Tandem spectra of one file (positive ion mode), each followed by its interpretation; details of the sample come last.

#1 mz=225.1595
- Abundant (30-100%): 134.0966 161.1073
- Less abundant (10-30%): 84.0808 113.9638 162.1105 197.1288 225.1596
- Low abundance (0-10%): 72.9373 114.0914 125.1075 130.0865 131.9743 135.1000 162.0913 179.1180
Tentative composition C12H21N2O2+. It comes off at 1.4 min.
Assigned peaks: 84.0808 = C5H10N+ loss of C7H11NO2 | 125.1075 = C7H13N2+ loss of C5H8O2 | 130.0865 = C6H12NO2+ loss of C6H9N | 134.0966 = C9H12N+ loss of C3H9NO2 | 161.1073 = C10H13N2+ loss of C2H8O2 | 179.1180 = C10H15N2O+ loss of C2H6O | 197.1288 = C10H17N2O2+ loss of C2H4 | 225.1596 = C12H21N2O2+ precursor

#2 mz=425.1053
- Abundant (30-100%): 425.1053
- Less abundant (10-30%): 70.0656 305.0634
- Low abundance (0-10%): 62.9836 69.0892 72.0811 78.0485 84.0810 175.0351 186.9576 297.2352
Low-mass fragments fit 84.0810 C5H10N+, 72.0811 C4H10N+, 70.0656 C4H8N+. Often a marker: 84.0810 (lysine or pipecolate immonium), 70.0656 (proline immonium); isomers are possible. Formula: undetermined. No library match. It comes off at 1.5 min.

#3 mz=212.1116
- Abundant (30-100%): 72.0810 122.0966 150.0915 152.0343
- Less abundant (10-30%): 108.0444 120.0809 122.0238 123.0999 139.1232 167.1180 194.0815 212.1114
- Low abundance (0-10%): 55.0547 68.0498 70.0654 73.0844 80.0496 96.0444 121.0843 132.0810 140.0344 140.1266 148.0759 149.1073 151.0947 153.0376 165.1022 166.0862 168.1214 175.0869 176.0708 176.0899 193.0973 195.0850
Likely formula C10H14N2O3 ([M+H]+, ion C10H15N2O3+). What was isolated is the M+1 isotope of that ion. It comes off at 1.5 min.

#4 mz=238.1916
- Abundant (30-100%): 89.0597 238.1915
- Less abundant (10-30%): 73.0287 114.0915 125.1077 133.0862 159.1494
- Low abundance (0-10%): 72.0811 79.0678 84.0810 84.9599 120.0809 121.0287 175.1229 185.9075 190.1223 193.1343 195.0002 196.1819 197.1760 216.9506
Neutral losses: C2H2O to 196.1819, C2H7N to 193.1343. Low-mass fragments fit 159.1494 C8H19N2O+, 125.1077 C7H13N2+, 120.0809 C8H10N+, 114.0915 C6H12NO+, 84.0810 C5H10N+, 72.0811 C4H10N+. Formula: undetermined. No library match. It comes off at 1.6 min.

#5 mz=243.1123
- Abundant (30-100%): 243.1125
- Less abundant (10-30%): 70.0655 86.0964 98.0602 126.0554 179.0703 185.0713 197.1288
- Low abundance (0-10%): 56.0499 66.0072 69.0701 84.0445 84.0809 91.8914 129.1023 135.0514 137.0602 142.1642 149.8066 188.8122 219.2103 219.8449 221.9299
Low-mass fragments fit 137.0602 C8H9O2+, 129.1023 C6H13N2O+, 126.0554 C6H8NO2+, 98.0602 C5H8NO+, 86.0964 C5H12N+, 84.0809 C5H10N+, 84.0445 C4H6NO+, 70.0655 C4H8N+, 69.0701 C5H9+, 56.0499 C3H6N+. Often a marker: 86.0964 (leucine or isoleucine immonium), 84.0809 (lysine or pipecolate immonium), 84.0445 (glutamate or glutamine fragment); isomers are possible. Formula: undetermined. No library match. It comes off at 1.6 min.

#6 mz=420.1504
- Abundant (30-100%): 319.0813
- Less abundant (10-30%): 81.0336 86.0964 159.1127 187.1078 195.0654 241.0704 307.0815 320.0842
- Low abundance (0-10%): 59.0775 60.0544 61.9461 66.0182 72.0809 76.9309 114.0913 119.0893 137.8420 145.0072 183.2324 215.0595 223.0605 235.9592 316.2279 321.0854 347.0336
Low-mass fragments fit 114.0913 C6H12NO+, 86.0964 C5H12N+, 81.0336 C5H5O+, 72.0809 C4H10N+. Often a marker: 86.0964 (leucine or isoleucine immonium); isomers are possible. Formula: undetermined. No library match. It comes off at 1.6 min.

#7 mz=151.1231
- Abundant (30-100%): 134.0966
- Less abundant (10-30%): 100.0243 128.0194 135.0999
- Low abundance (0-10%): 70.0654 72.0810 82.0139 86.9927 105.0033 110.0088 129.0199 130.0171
Tentative composition C9H15N2+. Possibly formed in the source. It comes off at 1.6 min.
Assigned peaks: 70.0654 = C4H8N+ loss of C5H7N | 134.0966 = C9H12N+ loss of NH3

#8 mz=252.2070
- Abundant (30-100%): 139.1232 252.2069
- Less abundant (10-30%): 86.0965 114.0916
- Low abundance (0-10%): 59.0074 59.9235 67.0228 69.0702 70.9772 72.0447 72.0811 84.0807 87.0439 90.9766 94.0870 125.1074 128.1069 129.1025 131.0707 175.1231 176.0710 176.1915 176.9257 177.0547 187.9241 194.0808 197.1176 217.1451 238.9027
Tentative composition C14H26N3O+. It comes off at 1.8 min.
Assigned peaks: 69.0702 = C5H9+ loss of C9H17N3O | 72.0447 = C3H6NO+ loss of C11H20N2 | 72.0811 = C4H10N+ loss of C10H16N2O | 84.0807 = C5H10N+ loss of C9H16N2O | 86.0965 = C5H12N+ loss of C9H14N2O | 114.0916 = C6H12NO+ loss of C8H14N2 | 125.1074 = C7H13N2+ loss of C7H13NO | 128.1069 = C7H14NO+ loss of C7H12N2 | 129.1025 = C6H13N2O+ loss of C8H13N | 139.1232 = C8H15N2+ loss of C6H11NO | 175.1231 = C11H15N2+ loss of C3H11NO | 252.2069 = C14H26N3O+ precursor

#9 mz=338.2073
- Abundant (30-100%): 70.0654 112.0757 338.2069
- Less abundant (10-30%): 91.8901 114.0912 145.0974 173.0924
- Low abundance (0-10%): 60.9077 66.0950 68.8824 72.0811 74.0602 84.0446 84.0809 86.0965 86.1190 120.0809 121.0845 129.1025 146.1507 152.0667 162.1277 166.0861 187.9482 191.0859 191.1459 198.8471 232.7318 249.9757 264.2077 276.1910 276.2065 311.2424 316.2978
Likely formula C17H27N3O4 ([M+H]+, ion C17H28N3O4+). It comes off at 1.8 min.
Assigned peaks: 70.0654 = C4H8N+ | 72.0811 = C4H10N+ | 74.0602 = C3H8NO+ | 84.0446 = C4H6NO+ | 84.0809 = C5H10N+ | 86.0965 = C5H12N+ | 112.0757 = C6H10NO+ | 114.0912 = C6H12NO+ | 120.0809 = C8H10N+ | 129.1025 = C6H13N2O+ | 145.0974 = C6H13N2O2+ loss of C11H15NO2 | 152.0667 = C3H10N3O4+ loss of C14H18 | 162.1277 = C11H16N+ loss of C6H12N2O4 | 166.0861 = C9H12NO2+ loss of C8H16N2O2 | 173.0924 = C7H13N2O3+ loss of C10H15NO | 191.0859 = C15H11+ loss of C2H17N3O4 | 264.2077 = C15H26N3O+ loss of C2H2O3 | 276.2065 = C16H26N3O+ loss of CH2O3 | 338.2069 = C17H28N3O4+ precursor

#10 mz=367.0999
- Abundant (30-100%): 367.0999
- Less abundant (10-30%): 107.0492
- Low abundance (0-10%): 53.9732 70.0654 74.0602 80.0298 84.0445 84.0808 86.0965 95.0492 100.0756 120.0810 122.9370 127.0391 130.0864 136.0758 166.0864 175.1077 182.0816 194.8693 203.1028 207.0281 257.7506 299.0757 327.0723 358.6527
Low-mass fragments fit 136.0758 C8H10NO+, 130.0864 C6H12NO2+, 127.0391 C6H7O3+, 120.0810 C8H10N+, 107.0492 C7H7O+, 100.0756 C5H10NO+, 95.0492 C6H7O+, 86.0965 C5H12N+, 84.0808 C5H10N+, 84.0445 C4H6NO+, 74.0602 C3H8NO+, 70.0654 C4H8N+. Often a marker: 136.0758 (tyrosine immonium), 120.0810 (phenylalanine immonium), 86.0965 (leucine or isoleucine immonium); isomers are possible. Formula: undetermined. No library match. It comes off at 1.9 min.

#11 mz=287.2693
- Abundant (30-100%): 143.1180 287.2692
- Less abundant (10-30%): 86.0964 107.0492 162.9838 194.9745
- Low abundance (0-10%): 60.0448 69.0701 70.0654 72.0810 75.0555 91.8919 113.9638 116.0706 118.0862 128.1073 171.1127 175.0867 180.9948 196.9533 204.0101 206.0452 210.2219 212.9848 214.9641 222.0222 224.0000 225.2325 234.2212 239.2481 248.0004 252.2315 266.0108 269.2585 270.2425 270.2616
Tentative composition C16H35N2O2+. It comes off at 1.9 min.
Assigned peaks: 60.0448 = C2H6NO+ | 69.0701 = C5H9+ | 70.0654 = C4H8N+ | 72.0810 = C4H10N+ | 75.0555 = C2H7N2O+ | 86.0964 = C5H12N+ | 107.0492 = C7H7O+ loss of C9H28N2O | 116.0706 = C5H10NO2+ loss of C11H25N | 118.0862 = C5H12NO2+ loss of C11H23N | 128.1073 = C7H14NO+ loss of C9H21NO | 143.1180 = C7H15N2O+ loss of C9H20O | 210.2219 = C14H28N+ loss of C2H7NO2 | 225.2325 = C14H29N2+ loss of C2H6O2 | 234.2212 = C16H28N+ loss of 2 H2O + NH3 | 239.2481 = C15H31N2+ loss of CH4O2 | 252.2315 = C16H30NO+ loss of H2O + NH3 | 269.2585 = C16H33N2O+ loss of H2O | 270.2425 = C16H32NO2+ loss of NH3 | 287.2692 = C16H35N2O2+ precursor

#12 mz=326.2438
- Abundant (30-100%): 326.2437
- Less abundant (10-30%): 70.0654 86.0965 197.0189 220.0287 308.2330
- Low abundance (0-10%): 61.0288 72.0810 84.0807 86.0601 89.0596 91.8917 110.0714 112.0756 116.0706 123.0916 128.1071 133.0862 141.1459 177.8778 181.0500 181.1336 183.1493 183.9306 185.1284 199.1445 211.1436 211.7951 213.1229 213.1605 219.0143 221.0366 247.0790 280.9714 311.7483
Tentative composition C17H32N3O3+. It comes off at 1.9 min.
Assigned peaks: 61.0288 = C2H5O2+ | 70.0654 = C4H8N+ | 72.0810 = C4H10N+ | 84.0807 = C5H10N+ | 86.0601 = C4H8NO+ | 86.0965 = C5H12N+ | 110.0714 = C5H8N3+ | 112.0756 = C6H10NO+ | 116.0706 = C5H10NO2+ | 123.0916 = C7H11N2+ | 128.1071 = C7H14NO+ loss of C10H18N2O2 | 181.1336 = C10H17N2O+ loss of C7H15NO2 | 183.1493 = C10H19N2O+ loss of C7H13NO2 | 185.1284 = C9H17N2O2+ loss of C8H15NO | 199.1445 = C10H19N2O2+ loss of C7H13NO | 211.1436 = C11H19N2O2+ loss of C6H13NO | 213.1229 = C10H17N2O3+ loss of C7H15N | 213.1605 = C11H21N2O2+ loss of C6H11NO | 308.2330 = C17H30N3O2+ loss of H2O | 326.2437 = C17H32N3O3+ precursor

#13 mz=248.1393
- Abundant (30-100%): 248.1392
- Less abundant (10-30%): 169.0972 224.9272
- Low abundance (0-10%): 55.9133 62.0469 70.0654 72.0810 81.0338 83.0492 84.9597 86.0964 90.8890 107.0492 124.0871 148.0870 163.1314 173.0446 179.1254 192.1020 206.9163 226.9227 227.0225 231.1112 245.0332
Likely formula C13H17N3O2 ([M+H]+, ion C13H18N3O2+). It comes off at 1.9 min.
Assigned peaks: 70.0654 = C4H8N+ loss of C9H10N2O2 | 72.0810 = C4H10N+ loss of C9H8N2O2 | 81.0338 = C5H5O+ loss of C8H13N3O | 83.0492 = C5H7O+ loss of C8H11N3O | 86.0964 = C5H12N+ loss of C8H6N2O2 | 107.0492 = C7H7O+ loss of C6H11N3O | 124.0871 = C6H10N3+ loss of C7H8O2 | 148.0870 = C8H10N3+ loss of C5H8O2 | 169.0972 = C8H13N2O2+ loss of C5H5N | 192.1020 = C11H14NO2+ loss of C2H4N2 | 248.1392 = C13H18N3O2+ precursor

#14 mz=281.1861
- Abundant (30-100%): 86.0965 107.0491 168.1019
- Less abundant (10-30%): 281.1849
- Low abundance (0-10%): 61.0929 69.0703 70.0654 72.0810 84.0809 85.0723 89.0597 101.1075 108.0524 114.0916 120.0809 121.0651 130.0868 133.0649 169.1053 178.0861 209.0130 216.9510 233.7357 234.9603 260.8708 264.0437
Tentative composition C15H25N2O3+. This spectrum alone may not be enough to confirm it. It comes off at 1.9 min.
Assigned peaks: 69.0703 = C5H9+ | 70.0654 = C4H8N+ | 72.0810 = C4H10N+ | 84.0809 = C5H10N+ loss of C10H15NO3 | 86.0965 = C5H12N+ loss of C10H13NO3 | 107.0491 = C7H7O+ loss of C8H18N2O2 | 114.0916 = C6H12NO+ loss of C9H13NO2 | 120.0809 = C8H10N+ loss of C7H15NO3 | 121.0651 = C8H9O+ loss of C7H16N2O2 | 130.0868 = C6H12NO2+ loss of C9H13NO | 133.0649 = C9H9O+ loss of C6H16N2O2 | 168.1019 = C9H14NO2+ loss of C6H11NO | 178.0861 = C10H12NO2+ loss of C5H13NO | 281.1849 = C15H25N2O3+ precursor

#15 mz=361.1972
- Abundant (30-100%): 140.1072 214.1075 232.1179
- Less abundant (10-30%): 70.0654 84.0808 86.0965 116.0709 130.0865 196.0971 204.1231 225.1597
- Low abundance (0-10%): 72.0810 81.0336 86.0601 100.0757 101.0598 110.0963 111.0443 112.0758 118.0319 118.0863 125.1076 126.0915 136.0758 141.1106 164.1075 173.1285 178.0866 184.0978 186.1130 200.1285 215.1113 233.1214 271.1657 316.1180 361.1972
Tentative composition C16H29N2O7+. This scan alone may not settle the call. It comes off at 1.9 min.
Assigned peaks: 70.0654 = C4H8N+ | 72.0810 = C4H10N+ | 81.0336 = C5H5O+ | 84.0808 = C5H10N+ | 86.0601 = C4H8NO+ | 86.0965 = C5H12N+ | 100.0757 = C5H10NO+ | 101.0598 = C5H9O2+ | 112.0758 = C6H10NO+ | 116.0709 = C5H10NO2+ | 125.1076 = C7H13N2+ | 126.0915 = C7H12NO+ | 130.0865 = C6H12NO2+ | 136.0758 = C8H10NO+ | 140.1072 = C8H14NO+ | 173.1285 = C8H17N2O2+ loss of C8H12O5 | 178.0866 = C10H12NO2+ loss of C6H17NO5 | 196.0971 = C10H14NO3+ loss of C6H15NO4 | 200.1285 = C10H18NO3+ loss of C6H11NO4 | 204.1231 = C9H18NO4+ loss of C7H11NO3 | 214.1075 = C10H16NO4+ loss of C6H13NO3 | 225.1597 = C12H21N2O2+ loss of C4H8O5 | 232.1179 = C10H18NO5+ loss of C6H11NO2 | 361.1972 = C16H29N2O7+ precursor

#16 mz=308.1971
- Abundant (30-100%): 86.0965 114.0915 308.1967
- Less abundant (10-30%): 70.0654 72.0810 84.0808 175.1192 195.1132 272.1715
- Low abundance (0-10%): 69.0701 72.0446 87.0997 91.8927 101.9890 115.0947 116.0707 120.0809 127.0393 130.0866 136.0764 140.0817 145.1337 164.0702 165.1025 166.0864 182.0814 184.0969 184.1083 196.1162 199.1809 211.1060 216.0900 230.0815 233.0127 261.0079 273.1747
Likely formula C16H25N3O3 ([M+H]+, ion C16H26N3O3+). It comes off at 2.0 min.
Assigned peaks: 69.0701 = C5H9+ | 70.0654 = C4H8N+ | 72.0446 = C3H6NO+ | 72.0810 = C4H10N+ | 84.0808 = C5H10N+ | 86.0965 = C5H12N+ | 114.0915 = C6H12NO+ loss of C10H14N2O2 | 116.0707 = C5H10NO2+ loss of C11H16N2O | 120.0809 = C8H10N+ loss of C8H16N2O3 | 127.0393 = C6H7O3+ loss of C10H19N3 | 130.0866 = C6H12NO2+ loss of C10H14N2O | 145.1337 = C7H17N2O+ loss of C9H9NO2 | 165.1025 = C9H13N2O+ loss of C7H13NO2 | 166.0864 = C9H12NO2+ loss of C7H14N2O | 182.0814 = C9H12NO3+ loss of C7H14N2 | 184.0969 = C9H14NO3+ loss of C7H12N2 | 184.1083 = C8H14N3O2+ loss of C8H12O | 195.1132 = C10H15N2O2+ loss of C6H11NO | 199.1809 = C11H23N2O+ loss of C5H3NO2 | 308.1967 = C16H26N3O3+ precursor

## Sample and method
Organism: Homo sapiens
MS platform: Q Exactive
Study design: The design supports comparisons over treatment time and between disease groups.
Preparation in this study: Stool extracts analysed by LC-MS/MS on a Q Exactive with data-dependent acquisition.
Material: feces
Clinical group: Crohn's disease
Time: week 6
Study: Untargeted Metabolomics Samples UCSD
